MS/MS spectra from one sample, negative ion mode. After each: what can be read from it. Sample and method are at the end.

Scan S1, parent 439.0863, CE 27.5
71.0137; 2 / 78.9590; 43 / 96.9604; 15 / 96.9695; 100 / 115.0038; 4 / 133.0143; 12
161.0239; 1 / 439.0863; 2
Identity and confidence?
Best ion formula, uncertain: C12H24O15P-. This spectrum alone may not be enough to confirm it. (p = 0.64).
Fragment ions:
439.0863 = C12H24O15P- (precursor)
133.0143 = C4H5O5-
115.0038 = C4H3O4-
96.9695 = H2O4P-
78.9590 = O3P-

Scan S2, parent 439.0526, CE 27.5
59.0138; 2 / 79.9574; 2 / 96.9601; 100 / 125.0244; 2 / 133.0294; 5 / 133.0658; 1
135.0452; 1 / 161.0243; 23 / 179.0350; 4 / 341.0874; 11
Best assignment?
Formula candidates: C22H16ClN2O4S- (score 0.34, explains 100%). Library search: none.

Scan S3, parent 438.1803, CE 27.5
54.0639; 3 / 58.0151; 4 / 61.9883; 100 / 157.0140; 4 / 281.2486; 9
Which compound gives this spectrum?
Formula candidates: C20H29N3O6P- (score 0.17, explains 64%). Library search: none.

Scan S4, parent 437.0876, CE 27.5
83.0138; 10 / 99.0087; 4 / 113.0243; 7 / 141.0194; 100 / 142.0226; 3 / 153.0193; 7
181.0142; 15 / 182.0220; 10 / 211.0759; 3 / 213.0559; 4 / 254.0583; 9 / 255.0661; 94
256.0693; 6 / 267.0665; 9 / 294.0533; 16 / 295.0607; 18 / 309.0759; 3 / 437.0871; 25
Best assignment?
Best ion formula, uncertain: C23H17O9-. (p = 0.59).
Fragment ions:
437.0871 = C23H17O9- (precursor)
295.0607 = C17H11O5- (loss of C6H6O4)
294.0533 = C17H10O5-•
267.0665 = C16H11O4- (loss of C7H6O5)
255.0661 = C15H11O4- (loss of C8H6O5)
213.0559 = C13H9O3-
182.0220 = C8H6O5-•
181.0142 = C8H5O5-
153.0193 = C7H5O4-
141.0194 = C6H5O4-
113.0243 = C5H5O3-
83.0138 = C4H3O2-

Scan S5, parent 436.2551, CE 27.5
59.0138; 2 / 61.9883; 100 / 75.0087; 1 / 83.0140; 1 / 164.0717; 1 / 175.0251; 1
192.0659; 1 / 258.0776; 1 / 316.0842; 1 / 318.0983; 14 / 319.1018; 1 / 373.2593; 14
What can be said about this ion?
Formula candidates: C20H38NO9- (score 0.89, explains 71%). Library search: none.

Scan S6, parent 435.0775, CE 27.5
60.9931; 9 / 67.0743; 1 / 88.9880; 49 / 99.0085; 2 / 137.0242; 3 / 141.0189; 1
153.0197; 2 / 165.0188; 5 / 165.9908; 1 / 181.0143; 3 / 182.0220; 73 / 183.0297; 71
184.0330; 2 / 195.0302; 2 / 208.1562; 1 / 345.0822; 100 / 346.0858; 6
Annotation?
Formula candidates: C10H20N4O13P- (score 0.10, explains 93%). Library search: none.

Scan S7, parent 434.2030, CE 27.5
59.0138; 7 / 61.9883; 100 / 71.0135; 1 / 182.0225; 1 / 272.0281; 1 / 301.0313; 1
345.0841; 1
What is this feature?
Fragments with one fitting formula: 59.0138 C2H3O2-. Formula candidates: C19H32NO10- (score 0.87, explains 83%). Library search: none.

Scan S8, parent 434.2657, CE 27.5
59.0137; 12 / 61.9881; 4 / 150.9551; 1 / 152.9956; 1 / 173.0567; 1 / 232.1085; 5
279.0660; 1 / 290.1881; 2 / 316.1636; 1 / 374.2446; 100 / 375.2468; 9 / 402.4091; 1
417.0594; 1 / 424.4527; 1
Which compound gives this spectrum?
Likely formula C21H33N3O3 ([M+CH3COO]-, ion C23H36N3O5-). Class: Benzene and substituted derivatives. (p = 0.78).
Fragment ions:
374.2446 = C21H32N3O3- (loss of C2H4O2)
59.0137 = C2H3O2-
Ranked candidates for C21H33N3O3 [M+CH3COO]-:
CC(C)(C)C(=O)Nc1cc(NC(=O)C(C)(C)C)cc(NC(=O)C(C)(C)C)c1 (0.49)
N-[3,5-bis(3-methylbutanoylamino)phenyl]-3-methylbutanamide, CC(C)CC(=O)Nc1cc(NC(=O)CC(C)C)cc(NC(=O)CC(C)C)c1 (0.04)
not listed (0.47)

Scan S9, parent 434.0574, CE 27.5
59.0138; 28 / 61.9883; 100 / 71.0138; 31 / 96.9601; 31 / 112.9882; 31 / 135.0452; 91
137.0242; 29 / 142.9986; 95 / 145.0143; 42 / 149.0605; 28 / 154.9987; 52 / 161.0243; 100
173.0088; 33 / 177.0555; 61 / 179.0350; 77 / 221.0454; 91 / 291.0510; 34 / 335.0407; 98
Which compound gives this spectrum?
Fragments with one fitting formula: 142.9986 C5H3O5-, 71.0138 C3H3O2-, 59.0138 C2H3O2-. No formula scored well. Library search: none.

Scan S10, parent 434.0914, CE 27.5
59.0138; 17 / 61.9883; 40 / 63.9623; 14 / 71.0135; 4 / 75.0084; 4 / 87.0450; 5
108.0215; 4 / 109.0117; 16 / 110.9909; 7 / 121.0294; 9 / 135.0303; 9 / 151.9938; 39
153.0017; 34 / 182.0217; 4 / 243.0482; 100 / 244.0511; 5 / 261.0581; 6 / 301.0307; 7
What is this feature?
Formula candidates: C20H20NO8S- (score 0.76, explains 90%). If C20H20NO8S-: fragments: 243.0482 C14H11O2S-, 153.0017 C7H5O2S-, 135.0303 C4H7O5-, 121.0294 C7H5O2-, 110.9909 C5H3OS-, 109.0117 C6H5S-, 87.0450 C4H7O2-, 59.0138 C2H3O2-. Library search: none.

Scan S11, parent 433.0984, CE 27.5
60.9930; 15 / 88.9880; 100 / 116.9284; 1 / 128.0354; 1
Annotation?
Best ion formula, uncertain: C17H21O13-. (p = 0.71).
Fragment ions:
88.9880 = C2HO4-
60.9930 = CHO3-

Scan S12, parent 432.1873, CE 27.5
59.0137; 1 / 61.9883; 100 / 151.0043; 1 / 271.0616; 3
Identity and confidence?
Best ion formula, uncertain: C19H30NO10-. (p = 0.78).

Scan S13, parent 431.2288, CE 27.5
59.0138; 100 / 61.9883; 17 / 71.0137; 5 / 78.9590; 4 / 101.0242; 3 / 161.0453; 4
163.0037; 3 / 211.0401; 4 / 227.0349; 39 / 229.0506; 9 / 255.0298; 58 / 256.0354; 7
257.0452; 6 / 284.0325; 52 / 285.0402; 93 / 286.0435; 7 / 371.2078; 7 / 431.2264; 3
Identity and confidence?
The ion is C21H35O9-. Much of the strong signal is not assigned to this ion.

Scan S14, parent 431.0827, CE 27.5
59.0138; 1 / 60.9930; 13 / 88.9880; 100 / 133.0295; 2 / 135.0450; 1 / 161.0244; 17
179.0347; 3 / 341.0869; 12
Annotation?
Formula candidates: C22H15N4O4S- (score 0.28, explains 100%); C23H21Cl2O4- (score 0.15, explains 100%). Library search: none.

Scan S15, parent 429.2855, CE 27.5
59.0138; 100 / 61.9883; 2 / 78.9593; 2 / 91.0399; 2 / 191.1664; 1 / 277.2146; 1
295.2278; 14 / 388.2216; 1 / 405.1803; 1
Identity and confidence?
Likely formula C23H42O7 ([M-H]-, ion C23H41O7-). (p = 0.73).
Fragment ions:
295.2278 = C18H31O3- (loss of C5H10O4)
59.0138 = C2H3O2-

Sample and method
Source given for the study: Pleuropterus multiflorus
Instrument: Q Exactive
Data set: Reference metabolome of Pleuropterus multiflorus, several tissues, redundant spectra removed
